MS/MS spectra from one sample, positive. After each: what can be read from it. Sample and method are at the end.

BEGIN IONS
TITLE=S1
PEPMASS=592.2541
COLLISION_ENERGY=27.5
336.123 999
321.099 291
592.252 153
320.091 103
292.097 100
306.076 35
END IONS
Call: Ranked ion formulas (unconfirmed): C33H38NO9+, score 0.55. If C33H38NO9+: fragment formulas: 336.123 C20H18NO4+, 320.091 C19H14NO4+, 292.097 C18H14NO3+.

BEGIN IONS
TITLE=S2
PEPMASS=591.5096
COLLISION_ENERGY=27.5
296.258 999 C18H34NO2+
57.071 550 C4H9+
127.112 450 C8H15O+
169.122 248 C10H17O2+
109.102 245 C8H13+
81.071 200 C6H9+
279.232 198 C18H31O2+
67.055 190 C5H7+
135.117 158 C10H15+
95.086 123 C7H11+
429.340 98
153.128 89 C10H17O+
107.086 81 C8H11+
119.086 70 C9H11+
93.071 62 C7H9+
261.220 35
137.096 34
123.117 33
91.055 31
60.045 29
79.055 27
121.102 27
97.102 25
138.091 25
83.086 24
69.071 23
END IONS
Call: Ion formula probably C36H67N2O4+. (p = 0.50).

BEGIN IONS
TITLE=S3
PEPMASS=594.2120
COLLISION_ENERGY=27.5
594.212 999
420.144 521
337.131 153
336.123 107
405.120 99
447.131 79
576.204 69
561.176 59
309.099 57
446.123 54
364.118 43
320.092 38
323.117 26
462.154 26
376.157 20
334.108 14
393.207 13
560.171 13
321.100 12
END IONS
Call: Precursor loses H2O to 576.204. Ranked ion formulas (unconfirmed): C35H32NO8+, score 0.85; C27H36N3O10S+, score 0.11. If C35H32NO8+: fragment formulas: 576.204 C35H30NO7+, 462.154 C26H24NO7+, 446.123 C25H20NO7+, 420.144 C24H22NO6+, 364.118 C21H18NO5+, 336.123 C20H18NO4+, 320.092 C19H14NO4+.

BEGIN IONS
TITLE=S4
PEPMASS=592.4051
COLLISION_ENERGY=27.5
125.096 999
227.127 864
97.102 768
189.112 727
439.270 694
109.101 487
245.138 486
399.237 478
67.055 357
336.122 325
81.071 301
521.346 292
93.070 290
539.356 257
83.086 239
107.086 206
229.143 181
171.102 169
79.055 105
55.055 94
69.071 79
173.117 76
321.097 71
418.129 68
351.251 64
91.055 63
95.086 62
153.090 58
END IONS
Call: Small ions: 173.117 C9H17O3+, 171.102 C9H15O3+, 125.096 C8H13O+, 109.101 C8H13+, 107.086 C8H11+, 97.102 C7H13+, 95.086 C7H11+, 93.070 C7H9+, 91.055 C7H7+, 83.086 C6H11+.

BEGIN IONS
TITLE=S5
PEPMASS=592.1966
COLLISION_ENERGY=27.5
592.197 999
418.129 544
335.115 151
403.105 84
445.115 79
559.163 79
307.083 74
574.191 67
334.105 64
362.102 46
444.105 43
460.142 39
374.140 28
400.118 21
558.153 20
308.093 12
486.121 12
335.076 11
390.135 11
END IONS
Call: Ranked ion formulas (unconfirmed): C27H34N3O10S+, score 0.10.

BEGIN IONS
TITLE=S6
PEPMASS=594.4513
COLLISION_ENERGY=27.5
594.452 999 C38H60NO4+ (precursor)
93.070 69 C7H9+
81.071 61 C6H9+
95.086 59 C7H11+
67.055 43 C5H7+
119.086 38 C9H11+
370.311 35 C25H40NO+
107.086 34 C8H11+
79.055 32 C6H7+
105.070 32 C8H9+
135.117 32 C10H15+
122.097 30 C8H12N+
69.071 29 C5H9+
91.055 29 C7H7+
121.102 29 C9H13+
133.102 28 C10H13+
171.117 25 C13H15+
173.133 17 C13H17+
277.217 16 C18H29O2+
336.124 16
109.102 15 C8H13+
159.116 15 C12H15+
55.055 14 C4H7+
131.086 14 C10H11+
157.101 14 C12H13+
145.101 13 C11H13+
553.424 13 C36H57O4+ (C2H3N lost)
147.116 12 C11H15+
END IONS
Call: Ion formula probably C38H60NO4+. (p = 0.60).

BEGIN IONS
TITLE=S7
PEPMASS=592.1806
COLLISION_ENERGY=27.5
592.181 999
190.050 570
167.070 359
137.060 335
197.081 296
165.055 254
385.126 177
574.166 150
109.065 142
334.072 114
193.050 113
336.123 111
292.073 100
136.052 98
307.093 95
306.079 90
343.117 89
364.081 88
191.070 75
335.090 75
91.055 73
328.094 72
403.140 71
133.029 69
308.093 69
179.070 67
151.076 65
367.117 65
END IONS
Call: Small ions: 151.076 C9H11O2+, 109.065 C7H9O+, 91.055 C7H7+. Ranked ion formulas (unconfirmed): C23H34N3O13S+, score 0.35; C29H31NNaO11+, score 0.08.

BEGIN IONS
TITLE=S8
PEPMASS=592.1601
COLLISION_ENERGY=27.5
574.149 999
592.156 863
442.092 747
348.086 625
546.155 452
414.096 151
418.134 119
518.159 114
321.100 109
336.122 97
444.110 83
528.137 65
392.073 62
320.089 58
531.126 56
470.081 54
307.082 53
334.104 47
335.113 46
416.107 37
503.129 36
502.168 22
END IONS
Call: Precursor loses H2O to 574.149, CH2O2 to 546.155, C2H2O3 to 518.159. Ranked ion formulas (unconfirmed): C26H30N3O11S+, score 0.28.

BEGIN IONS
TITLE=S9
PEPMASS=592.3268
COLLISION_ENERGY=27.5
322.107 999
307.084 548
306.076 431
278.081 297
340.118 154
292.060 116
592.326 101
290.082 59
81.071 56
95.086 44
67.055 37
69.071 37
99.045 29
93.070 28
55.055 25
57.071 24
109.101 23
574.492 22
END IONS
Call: Ranked ion formulas (unconfirmed): C35H46NO7+, score 0.56. If C35H46NO7+: main product ions: 340.118 C19H18NO5+, 322.107 C19H16NO4+, 306.076 C18H12NO4+, 292.060 C17H10NO4+, 290.082 C18H12NO3+, 278.081 C17H12NO3+, 95.086 C7H11+, 81.071 C6H9+.

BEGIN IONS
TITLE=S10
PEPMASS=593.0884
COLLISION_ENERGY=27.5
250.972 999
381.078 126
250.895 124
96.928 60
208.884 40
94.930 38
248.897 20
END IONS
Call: Likely inorganic or metal-containing ion. (p = 0.65).

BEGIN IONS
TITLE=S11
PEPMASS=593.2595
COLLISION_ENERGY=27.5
207.065 999 C11H11O4+
175.039 673 C10H7O3+
147.044 215 C9H7O2+
119.049 146 C8H7O+
369.119 67 C17H21O9+
320.091 53
91.055 39
207.137 29
593.259 27 C30H41O12+ (precursor)
157.039 24
81.034 20
END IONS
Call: Ion formula probably C30H41O12+. (p = 0.84).

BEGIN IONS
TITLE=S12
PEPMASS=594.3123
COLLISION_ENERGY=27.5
99.045 999 C5H7O2+
81.071 289 C6H9+
261.097 173 C11H17O7+
334.107 150
117.055 123 C5H9O3+
81.034 88 C5H5O+
336.123 84
320.092 80 C19H14NO4+
319.083 79
85.029 64 C4H5O2+
97.029 57 C5H5O2+
127.039 54 C6H7O3+
322.106 43
423.149 42 C17H27O12+
137.133 38
95.086 35
338.138 33
335.110 31
405.138 28
145.051 21
END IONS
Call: Ion formula probably C27H48NO13+. (p = 0.84).
Ranked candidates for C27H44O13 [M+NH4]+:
  CC1CCCC(OC2OC(CO)C(O)C3OC(C(=O)O)CCCC4(CC4)OC23)C1OC1OC(C)C(O)C(O)C1O: 10%
  CC1CCCC(OC2OC(CO)C(O)C3OC(C(=O)O)CCC4(CC4)COC23)C1OC1OC(C)C(O)C(O)C1O: 4%
  not listed: 86%

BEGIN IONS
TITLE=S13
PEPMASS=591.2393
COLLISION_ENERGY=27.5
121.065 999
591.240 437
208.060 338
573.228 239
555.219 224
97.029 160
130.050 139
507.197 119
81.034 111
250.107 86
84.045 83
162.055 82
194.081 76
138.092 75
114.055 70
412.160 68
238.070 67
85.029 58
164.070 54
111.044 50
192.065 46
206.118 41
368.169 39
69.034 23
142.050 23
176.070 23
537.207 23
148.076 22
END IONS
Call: Precursor loses H2O to 573.228, 2 H2O to 555.219. Ranked ion formulas (unconfirmed): C25H39N2O14+, score 0.69. If C25H39N2O14+: peaks explained: 573.228 C25H37N2O13+, 555.219 C25H35N2O12+, 507.197 C24H31N2O10+, 412.160 C19H26NO9+, 250.107 C13H16NO4+, 238.070 C11H12NO5+, 208.060 C10H10NO4+, 206.118 C12H16NO2+, 194.081 C10H12NO3+, 192.065 C10H10NO3+, 164.070 C9H10NO2+, 162.055 C9H8NO2+, 138.092 C8H12NO+, 130.050 C5H8NO3+, 121.065 C8H9O+, 114.055 C5H8NO2+, 111.044 C6H7O2+, 97.029 C5H5O2+, 85.029 C4H5O2+, 84.045 C4H6NO+, 81.034 C5H5O+.

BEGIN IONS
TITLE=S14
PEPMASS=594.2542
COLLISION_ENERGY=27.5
337.143 999 C21H21O4+
175.075 670 C11H11O2+
151.075 525 C9H11O2+
305.117 345 C20H17O3+
306.125 300 C20H18O3+•
334.107 284
160.052 279 C10H8O2+•
319.085 204 C19H13NO4+•
199.075 189 C13H11O2+
274.099 173 C19H14O2+•
277.122 143 C19H17O2+
397.166 140 C23H25O6+
291.103 118 C19H15O3+
161.059 112 C10H9O2+
320.091 109 C19H14NO4+
336.121 106 C17H20O7+•
290.092 104
322.110 91
246.104 85
355.153 78 C21H23O5+
133.066 67 C9H9O+
262.099 67
304.060 67 C18H10NO4+
275.107 40 C19H15O2+
335.112 37
273.091 36
307.097 35
136.052 30
END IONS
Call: Ion formula probably C29H40NO12+. (p = 0.84).

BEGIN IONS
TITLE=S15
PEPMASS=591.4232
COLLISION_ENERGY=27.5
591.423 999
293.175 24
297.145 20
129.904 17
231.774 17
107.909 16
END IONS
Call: Ion formula probably C33H60NaO7+.

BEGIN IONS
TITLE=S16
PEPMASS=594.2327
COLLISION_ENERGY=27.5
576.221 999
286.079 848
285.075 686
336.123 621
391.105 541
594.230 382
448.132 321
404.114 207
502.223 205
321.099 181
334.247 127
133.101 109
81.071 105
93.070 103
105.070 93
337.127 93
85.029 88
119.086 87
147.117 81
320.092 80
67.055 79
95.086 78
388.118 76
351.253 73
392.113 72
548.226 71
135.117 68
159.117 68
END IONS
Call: Precursor loses H2O to 576.221. Ranked ion formulas (unconfirmed): C32H36NO10+, score 0.88. If C32H36NO10+: fragment formulas: 576.221 C32H34NO9+, 502.223 C30H32NO6+, 404.114 C23H18NO6+, 392.113 C22H18NO6+, 388.118 C23H18NO5+, 336.123 C20H18NO4+, 320.092 C19H14NO4+, 285.075 C16H13O5+, 159.117 C12H15+, 147.117 C11H15+, 135.117 C10H15+, 133.101 C10H13+, 119.086 C9H11+, 105.070 C8H9+, 95.086 C7H11+, 93.070 C7H9+, 85.029 C4H5O2+, 81.071 C6H9+, 67.055 C5H7+.

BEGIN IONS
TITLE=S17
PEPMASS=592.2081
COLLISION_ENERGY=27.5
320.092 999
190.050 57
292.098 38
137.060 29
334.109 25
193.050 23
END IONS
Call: Ranked ion formulas (unconfirmed): C34H30N3O7+, score 0.18.

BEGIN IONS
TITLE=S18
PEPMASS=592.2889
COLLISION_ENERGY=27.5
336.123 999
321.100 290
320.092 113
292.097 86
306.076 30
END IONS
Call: Ranked ion formulas (unconfirmed): C34H42NO8+, score 0.09.

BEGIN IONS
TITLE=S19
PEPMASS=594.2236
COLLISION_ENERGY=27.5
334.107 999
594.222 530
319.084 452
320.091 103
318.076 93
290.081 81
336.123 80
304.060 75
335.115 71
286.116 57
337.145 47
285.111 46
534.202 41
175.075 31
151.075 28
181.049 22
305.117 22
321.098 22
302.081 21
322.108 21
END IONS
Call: Ranked ion formulas (unconfirmed): C34H32N3O7+, score 0.15.

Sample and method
Organism listed for the study: Coptis chinensis
Acquired on: Q Exactive
Dataset: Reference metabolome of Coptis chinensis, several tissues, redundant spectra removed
